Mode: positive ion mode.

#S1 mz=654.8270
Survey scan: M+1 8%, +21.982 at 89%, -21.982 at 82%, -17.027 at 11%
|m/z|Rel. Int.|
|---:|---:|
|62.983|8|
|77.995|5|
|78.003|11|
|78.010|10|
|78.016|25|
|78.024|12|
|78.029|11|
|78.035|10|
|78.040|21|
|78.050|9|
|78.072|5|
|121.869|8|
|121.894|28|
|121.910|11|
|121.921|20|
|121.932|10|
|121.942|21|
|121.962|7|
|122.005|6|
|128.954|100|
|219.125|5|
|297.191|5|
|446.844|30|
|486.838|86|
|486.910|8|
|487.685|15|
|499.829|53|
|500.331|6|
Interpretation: Likely inorganic or metal-containing ion. Eluted at 24.8 min.

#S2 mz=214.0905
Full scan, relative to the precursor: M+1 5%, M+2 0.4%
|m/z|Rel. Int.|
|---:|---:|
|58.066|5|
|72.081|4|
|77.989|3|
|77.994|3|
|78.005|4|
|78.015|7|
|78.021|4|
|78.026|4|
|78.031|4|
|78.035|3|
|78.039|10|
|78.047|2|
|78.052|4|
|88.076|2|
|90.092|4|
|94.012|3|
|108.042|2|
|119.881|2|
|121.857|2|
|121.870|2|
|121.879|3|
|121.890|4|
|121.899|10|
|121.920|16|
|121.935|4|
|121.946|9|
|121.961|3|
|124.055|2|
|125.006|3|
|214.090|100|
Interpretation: No annotation. Eluted at 23.5 min.

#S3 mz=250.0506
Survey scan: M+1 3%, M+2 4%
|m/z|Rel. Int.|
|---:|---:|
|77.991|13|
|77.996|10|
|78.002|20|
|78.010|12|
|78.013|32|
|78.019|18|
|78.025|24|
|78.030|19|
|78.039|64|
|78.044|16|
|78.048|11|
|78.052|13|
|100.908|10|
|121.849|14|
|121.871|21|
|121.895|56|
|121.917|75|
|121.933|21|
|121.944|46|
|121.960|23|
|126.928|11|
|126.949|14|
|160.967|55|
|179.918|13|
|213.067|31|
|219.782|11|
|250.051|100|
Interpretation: Likely inorganic or metal-containing ion. This scan alone may not settle the call. Eluted at 21.5 min.

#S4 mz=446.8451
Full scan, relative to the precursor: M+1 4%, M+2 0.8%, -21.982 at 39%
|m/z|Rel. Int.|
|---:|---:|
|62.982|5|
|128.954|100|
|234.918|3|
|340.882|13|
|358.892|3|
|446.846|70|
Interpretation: Likely inorganic or metal-containing ion. Eluted at 24.6 min.

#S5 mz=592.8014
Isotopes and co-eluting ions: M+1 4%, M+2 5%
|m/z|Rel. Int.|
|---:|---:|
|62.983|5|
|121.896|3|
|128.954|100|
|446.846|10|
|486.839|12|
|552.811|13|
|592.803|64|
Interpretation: Likely inorganic or metal-containing ion. Eluted at 24.7 min.

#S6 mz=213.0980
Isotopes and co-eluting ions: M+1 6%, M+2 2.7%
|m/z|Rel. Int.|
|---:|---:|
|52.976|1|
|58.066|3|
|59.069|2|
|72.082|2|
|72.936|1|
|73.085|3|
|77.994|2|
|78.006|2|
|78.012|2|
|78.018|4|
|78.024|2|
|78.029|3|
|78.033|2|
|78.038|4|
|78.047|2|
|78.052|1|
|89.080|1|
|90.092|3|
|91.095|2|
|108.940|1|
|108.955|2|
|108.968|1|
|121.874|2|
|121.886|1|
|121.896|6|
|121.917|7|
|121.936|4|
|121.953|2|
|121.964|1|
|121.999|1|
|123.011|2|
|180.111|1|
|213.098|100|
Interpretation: The ion is C7H18NO4S+. The selected precursor is its M+1 isotope peak. Eluted at 22.2 min.

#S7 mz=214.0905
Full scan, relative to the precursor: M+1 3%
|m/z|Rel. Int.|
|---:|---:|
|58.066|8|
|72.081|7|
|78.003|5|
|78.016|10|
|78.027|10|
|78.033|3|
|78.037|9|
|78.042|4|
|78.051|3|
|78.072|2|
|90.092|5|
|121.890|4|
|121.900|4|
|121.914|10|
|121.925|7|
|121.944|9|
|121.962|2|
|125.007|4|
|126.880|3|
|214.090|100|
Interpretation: No annotation. Eluted at 21.0 min.

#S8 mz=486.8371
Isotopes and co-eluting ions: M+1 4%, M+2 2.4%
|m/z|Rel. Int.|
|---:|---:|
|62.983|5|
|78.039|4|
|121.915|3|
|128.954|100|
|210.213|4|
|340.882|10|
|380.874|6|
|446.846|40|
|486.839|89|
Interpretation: Likely inorganic or metal-containing ion. Eluted at 24.6 min.

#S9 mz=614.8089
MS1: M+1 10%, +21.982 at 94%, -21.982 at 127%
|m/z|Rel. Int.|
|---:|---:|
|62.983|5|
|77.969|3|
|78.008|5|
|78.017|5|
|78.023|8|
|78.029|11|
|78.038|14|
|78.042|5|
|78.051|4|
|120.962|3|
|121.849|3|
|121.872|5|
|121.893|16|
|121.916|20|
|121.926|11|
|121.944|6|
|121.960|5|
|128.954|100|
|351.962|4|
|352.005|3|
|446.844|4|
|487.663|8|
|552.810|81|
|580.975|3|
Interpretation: Likely inorganic or metal-containing ion. Eluted at 24.8 min.

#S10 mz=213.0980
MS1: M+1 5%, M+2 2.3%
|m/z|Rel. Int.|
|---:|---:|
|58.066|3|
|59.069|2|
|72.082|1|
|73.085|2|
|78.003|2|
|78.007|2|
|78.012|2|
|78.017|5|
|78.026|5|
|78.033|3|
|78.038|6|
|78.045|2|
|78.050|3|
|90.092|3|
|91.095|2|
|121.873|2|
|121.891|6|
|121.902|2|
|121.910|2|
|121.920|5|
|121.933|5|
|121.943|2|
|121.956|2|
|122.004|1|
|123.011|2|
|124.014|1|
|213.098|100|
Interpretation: The ion is C7H18NO4S+. The selected precursor is its M+1 isotope peak. Eluted at 21.0 min.

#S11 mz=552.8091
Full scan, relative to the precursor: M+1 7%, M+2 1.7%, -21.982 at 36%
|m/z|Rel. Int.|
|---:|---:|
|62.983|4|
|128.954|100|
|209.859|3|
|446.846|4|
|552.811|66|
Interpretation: Likely inorganic or metal-containing ion. Eluted at 24.6 min.

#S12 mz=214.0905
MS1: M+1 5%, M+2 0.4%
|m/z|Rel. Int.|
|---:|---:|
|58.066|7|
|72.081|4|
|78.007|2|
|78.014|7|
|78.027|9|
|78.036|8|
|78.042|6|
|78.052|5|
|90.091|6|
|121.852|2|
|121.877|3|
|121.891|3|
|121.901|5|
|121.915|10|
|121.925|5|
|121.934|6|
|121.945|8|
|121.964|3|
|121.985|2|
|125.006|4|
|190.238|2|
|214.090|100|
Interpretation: No annotation. Eluted at 22.3 min.

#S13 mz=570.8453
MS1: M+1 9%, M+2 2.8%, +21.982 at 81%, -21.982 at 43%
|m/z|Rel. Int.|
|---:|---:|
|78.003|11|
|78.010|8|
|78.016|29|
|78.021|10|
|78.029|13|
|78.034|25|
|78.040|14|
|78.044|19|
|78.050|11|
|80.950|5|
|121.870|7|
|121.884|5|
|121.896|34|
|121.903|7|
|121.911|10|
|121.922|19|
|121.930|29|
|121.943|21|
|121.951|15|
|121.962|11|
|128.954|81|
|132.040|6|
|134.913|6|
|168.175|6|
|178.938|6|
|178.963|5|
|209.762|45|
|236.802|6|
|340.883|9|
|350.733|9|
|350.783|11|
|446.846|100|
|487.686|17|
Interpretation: Likely inorganic or metal-containing ion. This scan alone may not settle the call. Eluted at 24.7 min.

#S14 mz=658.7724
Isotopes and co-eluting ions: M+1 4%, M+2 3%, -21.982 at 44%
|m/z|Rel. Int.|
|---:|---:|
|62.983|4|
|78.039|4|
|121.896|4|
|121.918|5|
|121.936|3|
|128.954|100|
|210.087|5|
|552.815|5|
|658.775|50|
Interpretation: Likely inorganic or metal-containing ion. Eluted at 24.7 min.

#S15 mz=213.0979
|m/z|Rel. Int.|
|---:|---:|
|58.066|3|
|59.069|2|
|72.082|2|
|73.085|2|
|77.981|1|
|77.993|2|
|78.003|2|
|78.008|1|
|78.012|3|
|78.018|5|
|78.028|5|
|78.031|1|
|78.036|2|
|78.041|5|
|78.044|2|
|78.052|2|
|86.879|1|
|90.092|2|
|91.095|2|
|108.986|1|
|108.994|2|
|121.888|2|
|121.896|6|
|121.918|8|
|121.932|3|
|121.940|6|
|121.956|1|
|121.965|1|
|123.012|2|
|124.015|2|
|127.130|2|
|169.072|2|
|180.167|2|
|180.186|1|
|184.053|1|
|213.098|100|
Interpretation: The ion is C7H18NO4S+. The selected precursor is its M+1 isotope peak. Eluted at 23.5 min.

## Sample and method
Organism or sample type: Mus musculus
Instrument: Thermo Q Exactive HF hybrid Orbitrap
Preparation in this study: Cell pellets extracted with 80% methanol plus amino acid standards, bead homogenized, dried, reconstituted in water; ZIC-pHILIC column, Q Exactive HF, polarity switching data-dependent acquisition.
Sample metadata: treatment: DRP-104 (sirpiglenastat, DON pro-drug); material: cultured cells; chromatography: HILIC; SeQuant ZIC- pHILIC (150 x 2.1mm, 5um)
Data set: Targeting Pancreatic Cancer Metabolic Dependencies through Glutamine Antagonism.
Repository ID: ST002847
